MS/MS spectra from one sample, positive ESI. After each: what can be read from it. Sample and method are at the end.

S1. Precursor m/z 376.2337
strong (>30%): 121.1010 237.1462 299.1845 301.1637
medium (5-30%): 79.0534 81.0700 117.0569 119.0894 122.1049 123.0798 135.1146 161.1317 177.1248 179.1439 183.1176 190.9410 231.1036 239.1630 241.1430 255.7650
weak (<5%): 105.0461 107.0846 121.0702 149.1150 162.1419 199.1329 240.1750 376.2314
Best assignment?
Ion C18H34NO7+, likely [M+NH4]+ of C18H30O7; structure open. This scan alone may not settle the call. Retention time: 4.7 min.
Peak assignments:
- m/z 79.0534 C6H7+
- m/z 81.0700 C6H9+
- m/z 107.0846 C8H11+
- m/z 121.1010 C9H13+
- m/z 123.0798 C8H11O+
- m/z 161.1317 C12H17+
- m/z 183.1176 C14H15+ (loss of C4H19NO7)
- m/z 199.1329 C11H19O3+ (loss of C7H15NO4)
- m/z 239.1630 C14H23O3+ (loss of C4H11NO4)
- m/z 240.1750 C17H22N+ (loss of CH12O7)
- m/z 241.1430 C13H21O4+ (loss of C5H13NO3)
- m/z 299.1845 C16H27O5+ (loss of C2H7NO2)
- m/z 301.1637 C15H25O6+ (loss of C3H9NO)
- m/z 376.2314 precursor

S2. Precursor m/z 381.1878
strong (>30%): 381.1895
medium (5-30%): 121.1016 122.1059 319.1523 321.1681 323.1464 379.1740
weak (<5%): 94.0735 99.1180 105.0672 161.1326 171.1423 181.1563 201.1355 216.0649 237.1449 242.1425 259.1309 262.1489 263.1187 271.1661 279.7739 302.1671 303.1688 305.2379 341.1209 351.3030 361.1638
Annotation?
Best ion formula, uncertain: C18H30NaO7+. Retention time: 4.8 min.

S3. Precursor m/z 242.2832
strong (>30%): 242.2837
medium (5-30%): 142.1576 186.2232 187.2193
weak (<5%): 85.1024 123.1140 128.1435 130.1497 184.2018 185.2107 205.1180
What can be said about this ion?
Ion formula C16H36N+; adduct and structure open. This scan alone may not settle the call. Retention time: 4.8 min.

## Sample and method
Sample origin: Homo sapiens
Instrument: maXis
Study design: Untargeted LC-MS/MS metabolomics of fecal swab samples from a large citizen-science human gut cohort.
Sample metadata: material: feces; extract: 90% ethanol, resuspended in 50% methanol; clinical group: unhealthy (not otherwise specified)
Project: AmericanGut3K dataset
Tags: Fecal
Accession: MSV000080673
